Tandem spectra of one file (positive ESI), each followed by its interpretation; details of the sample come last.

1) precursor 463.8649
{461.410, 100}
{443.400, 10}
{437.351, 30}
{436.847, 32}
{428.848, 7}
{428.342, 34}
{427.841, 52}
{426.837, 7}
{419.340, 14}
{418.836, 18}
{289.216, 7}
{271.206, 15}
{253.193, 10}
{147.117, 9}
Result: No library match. No formula scored well. By mass alone: 147.117 C11H15+. Retention time: 5.6 min.

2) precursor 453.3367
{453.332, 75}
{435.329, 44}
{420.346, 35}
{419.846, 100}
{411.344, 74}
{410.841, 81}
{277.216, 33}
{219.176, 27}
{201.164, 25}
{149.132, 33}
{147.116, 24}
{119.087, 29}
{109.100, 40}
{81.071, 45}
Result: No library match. No formula scored well. Mass differences fit H2O to 435.329. By mass alone: 119.087 C9H11+, 81.071 C6H9+. Retention time: 5.7 min.

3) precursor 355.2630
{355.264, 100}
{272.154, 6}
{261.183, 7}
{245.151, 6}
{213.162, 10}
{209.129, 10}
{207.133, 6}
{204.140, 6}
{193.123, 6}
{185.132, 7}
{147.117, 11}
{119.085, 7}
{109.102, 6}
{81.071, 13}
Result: Best ion formula, uncertain: C24H35O2+. Retention time: 5.3 min.

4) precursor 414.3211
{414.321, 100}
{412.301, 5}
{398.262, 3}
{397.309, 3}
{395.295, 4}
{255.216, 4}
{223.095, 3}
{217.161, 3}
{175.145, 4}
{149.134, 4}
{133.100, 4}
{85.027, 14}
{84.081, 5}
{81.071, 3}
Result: Best ion formula, uncertain: C23H44NO5+. This scan alone may not settle the call. Retention time: 5.1 min.

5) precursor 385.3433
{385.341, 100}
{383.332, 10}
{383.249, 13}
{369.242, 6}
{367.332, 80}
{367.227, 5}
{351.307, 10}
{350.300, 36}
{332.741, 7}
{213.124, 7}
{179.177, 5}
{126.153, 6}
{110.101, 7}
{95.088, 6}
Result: Best ion formula, uncertain: C22H45N2O3+. Retention time: 5.3 min.

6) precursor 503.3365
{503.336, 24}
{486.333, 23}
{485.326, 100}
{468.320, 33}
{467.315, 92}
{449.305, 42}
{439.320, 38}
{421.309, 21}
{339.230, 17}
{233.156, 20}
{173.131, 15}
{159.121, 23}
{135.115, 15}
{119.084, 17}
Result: C30H47O6+; most likely C30H46O6 as [M+H]+. No structure assigned. Likely class: Prenol lipids. Retention time: 5.4 min.

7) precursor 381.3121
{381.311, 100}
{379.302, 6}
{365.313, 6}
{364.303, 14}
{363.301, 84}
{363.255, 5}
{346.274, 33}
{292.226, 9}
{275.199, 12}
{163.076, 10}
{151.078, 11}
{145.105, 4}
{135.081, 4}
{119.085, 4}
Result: Best ion formula, uncertain: C22H41N2O3+. Retention time: 5.1 min.

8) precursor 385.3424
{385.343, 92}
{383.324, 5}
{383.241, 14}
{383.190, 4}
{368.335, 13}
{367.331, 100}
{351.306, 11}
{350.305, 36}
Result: Best ion formula, uncertain: C22H45N2O3+. Retention time: 5.2 min.

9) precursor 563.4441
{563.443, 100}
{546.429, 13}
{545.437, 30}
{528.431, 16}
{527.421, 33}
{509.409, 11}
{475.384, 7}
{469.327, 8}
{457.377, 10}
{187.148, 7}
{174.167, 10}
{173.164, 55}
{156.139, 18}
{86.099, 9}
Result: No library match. No formula scored well. Mass differences fit H2O to 545.437, 2 H2O to 527.421. Retention time: 5.1 min.

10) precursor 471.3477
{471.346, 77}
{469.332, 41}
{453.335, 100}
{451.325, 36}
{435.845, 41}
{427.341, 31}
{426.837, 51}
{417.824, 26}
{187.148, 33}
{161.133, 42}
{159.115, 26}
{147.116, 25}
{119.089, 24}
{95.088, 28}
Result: Ion formula C30H47O4+; adduct and structure open. Much of the strong signal is not assigned to this ion. Retention time: 5.1 min.

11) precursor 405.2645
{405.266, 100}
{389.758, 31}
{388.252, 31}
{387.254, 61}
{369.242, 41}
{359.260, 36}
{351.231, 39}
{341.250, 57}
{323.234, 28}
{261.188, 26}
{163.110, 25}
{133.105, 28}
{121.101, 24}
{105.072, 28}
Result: Ion formula C24H37O5+; adduct and structure open. Retention time: 5.1 min.

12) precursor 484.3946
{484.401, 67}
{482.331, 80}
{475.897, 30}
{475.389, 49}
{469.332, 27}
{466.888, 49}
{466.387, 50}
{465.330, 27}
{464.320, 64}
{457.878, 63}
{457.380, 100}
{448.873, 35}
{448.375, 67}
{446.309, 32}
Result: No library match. No formula scored well. Mass differences fit 2 H2O to 448.375. Retention time: 5.2 min.

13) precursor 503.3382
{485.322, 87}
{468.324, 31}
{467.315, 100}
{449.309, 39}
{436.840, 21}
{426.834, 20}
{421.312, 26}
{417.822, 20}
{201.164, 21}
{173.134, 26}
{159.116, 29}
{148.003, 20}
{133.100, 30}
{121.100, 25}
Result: Ion formula C30H47O6+; adduct and structure open. Retention time: 5.5 min.

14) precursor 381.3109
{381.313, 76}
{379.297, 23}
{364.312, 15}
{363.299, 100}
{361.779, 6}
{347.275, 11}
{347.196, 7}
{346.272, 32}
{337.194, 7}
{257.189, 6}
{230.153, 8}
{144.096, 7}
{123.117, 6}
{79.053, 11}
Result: C22H41N2O3+; most likely C22H40N2O3 as [M+H]+. No structure assigned. Retention time: 5.0 min.

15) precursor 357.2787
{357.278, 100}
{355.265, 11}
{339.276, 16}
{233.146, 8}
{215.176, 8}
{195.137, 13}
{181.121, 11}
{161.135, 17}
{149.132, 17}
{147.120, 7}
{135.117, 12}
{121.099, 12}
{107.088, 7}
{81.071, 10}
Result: Ion formula C24H37O2+; adduct and structure open. Retention time: 5.4 min.

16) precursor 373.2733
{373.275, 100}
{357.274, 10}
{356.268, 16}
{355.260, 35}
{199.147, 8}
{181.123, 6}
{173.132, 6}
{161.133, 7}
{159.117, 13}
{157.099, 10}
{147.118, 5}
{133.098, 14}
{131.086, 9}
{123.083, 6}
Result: Ion formula C24H37O3+; adduct and structure open. Retention time: 5.7 min.

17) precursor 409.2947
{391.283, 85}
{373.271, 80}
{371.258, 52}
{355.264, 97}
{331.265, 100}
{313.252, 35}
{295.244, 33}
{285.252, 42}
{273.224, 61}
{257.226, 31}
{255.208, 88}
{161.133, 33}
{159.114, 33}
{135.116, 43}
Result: [M+H]+ of C24H40O5; a weak lead is Haemulcholate, CC(C(O)CC(=O)O)C1CCC2C3C(O)CC4CC(O)CCC4(C)C3CCC12C or something close to it. Retention time: 5.2 min.

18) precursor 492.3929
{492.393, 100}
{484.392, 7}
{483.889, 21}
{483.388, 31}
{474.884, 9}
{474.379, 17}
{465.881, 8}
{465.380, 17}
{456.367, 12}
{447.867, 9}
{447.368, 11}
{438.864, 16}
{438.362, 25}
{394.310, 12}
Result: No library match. No formula scored well. Mass differences fit HCN to 465.380, 3 H2O to 438.362. Retention time: 5.1 min.

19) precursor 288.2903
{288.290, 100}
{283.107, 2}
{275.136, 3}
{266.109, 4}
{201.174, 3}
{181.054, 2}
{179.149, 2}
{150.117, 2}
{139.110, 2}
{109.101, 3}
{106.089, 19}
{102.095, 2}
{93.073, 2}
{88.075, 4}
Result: Best ion formula, uncertain: C17H38NO2+. Retention time: 5.3 min.

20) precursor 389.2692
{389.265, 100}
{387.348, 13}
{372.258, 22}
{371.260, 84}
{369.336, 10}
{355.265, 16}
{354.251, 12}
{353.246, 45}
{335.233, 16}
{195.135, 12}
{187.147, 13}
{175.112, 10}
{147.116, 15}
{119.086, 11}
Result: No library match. Formula candidates: C24H37O4+, score 0.94. Mass differences fit H2O to 371.260, 2 H2O to 353.246. By mass alone: 119.086 C9H11+. Retention time: 5.2 min.

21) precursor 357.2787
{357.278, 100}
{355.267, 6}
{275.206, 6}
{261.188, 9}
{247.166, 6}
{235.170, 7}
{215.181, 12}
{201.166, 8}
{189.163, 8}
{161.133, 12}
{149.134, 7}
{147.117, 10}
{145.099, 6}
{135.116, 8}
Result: Ion formula C24H37O2+; adduct and structure open. Retention time: 5.5 min.

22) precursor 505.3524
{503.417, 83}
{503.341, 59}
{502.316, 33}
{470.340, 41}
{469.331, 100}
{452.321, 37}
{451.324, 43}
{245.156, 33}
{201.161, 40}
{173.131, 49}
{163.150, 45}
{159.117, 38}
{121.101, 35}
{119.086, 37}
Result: Ion formula C30H49O6+; adduct and structure open. Retention time: 5.0 min.

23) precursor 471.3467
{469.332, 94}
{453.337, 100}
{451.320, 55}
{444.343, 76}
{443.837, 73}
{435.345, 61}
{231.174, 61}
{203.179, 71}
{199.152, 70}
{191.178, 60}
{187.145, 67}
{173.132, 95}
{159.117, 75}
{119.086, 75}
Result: Ion formula C30H47O4+; adduct and structure open. Retention time: 5.2 min.

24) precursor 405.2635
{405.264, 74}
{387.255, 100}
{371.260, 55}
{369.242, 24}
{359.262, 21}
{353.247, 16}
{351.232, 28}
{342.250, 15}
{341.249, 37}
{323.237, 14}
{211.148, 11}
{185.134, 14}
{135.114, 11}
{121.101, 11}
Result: C24H37O5+; most likely C24H36O5 as [M+H]+. No structure assigned. Likely class: Steroids and steroid derivatives. Retention time: 5.1 min.

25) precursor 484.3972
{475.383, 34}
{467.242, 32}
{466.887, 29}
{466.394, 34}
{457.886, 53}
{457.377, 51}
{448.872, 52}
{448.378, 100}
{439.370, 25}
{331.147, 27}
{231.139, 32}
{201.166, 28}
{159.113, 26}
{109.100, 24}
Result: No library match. No formula scored well. Mass differences fit 2 H2O to 448.378. Retention time: 5.1 min.

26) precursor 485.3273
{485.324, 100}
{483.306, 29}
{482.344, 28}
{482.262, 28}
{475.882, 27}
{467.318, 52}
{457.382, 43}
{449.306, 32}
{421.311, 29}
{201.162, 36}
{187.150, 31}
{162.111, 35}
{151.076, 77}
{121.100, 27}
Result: Ion formula C30H45O5+; adduct and structure open. Retention time: 5.5 min.

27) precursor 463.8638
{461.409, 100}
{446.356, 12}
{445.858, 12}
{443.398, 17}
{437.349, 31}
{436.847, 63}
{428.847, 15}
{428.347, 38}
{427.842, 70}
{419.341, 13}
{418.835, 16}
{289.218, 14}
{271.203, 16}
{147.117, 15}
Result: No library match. No formula scored well. Mass differences fit 2 H2O to 427.842. By mass alone: 147.117 C11H15+. Retention time: 5.6 min.

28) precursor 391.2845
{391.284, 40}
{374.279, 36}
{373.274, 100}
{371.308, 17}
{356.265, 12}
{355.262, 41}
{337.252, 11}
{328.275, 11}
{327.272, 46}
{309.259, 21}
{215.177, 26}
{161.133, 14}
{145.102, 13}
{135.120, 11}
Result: [M+H]+ of C24H38O4; a weak lead is 12-Ketolithocholic acid, CC(CCC(=O)O)C1CCC2C3CCC4CC(O)CCC4(C)C3CC(=O)C12C or something close to it. Likely class: Steroids and steroid derivatives. Retention time: 5.5 min.
Candidates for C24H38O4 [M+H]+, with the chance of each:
- 12-Ketolithocholic acid, CC(CCC(=O)O)C1CCC2C3CCC4CC(O)CCC4(C)C3CC(=O)C12C (0.24)
- 3beta-Hydroxy-11-oxo-5beta-cholan-24-oic Acid, CC(CCC(=O)O)C1CCC2C3CCC4CC(O)CCC4(C)C3C(=O)CC12C (0.08)
- 3a,7k-chenodeoxy-cholic-acid, CC(CCC(=O)O)C1CCC2C3C(=O)CC4CC(O)CCC4(C)C3CCC12C (0.05)
- none of these (0.63)

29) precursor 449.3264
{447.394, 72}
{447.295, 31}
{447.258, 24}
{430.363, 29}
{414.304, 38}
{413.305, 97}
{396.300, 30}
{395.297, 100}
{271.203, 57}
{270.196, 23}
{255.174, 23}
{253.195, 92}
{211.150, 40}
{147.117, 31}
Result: Ion formula C27H45O5+; adduct and structure open. Retention time: 5.1 min.

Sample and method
Sample origin: Mus musculus
Acquired on: maXis
Material: cecum
Treatment: poly I:C, Streptococcus
Dataset: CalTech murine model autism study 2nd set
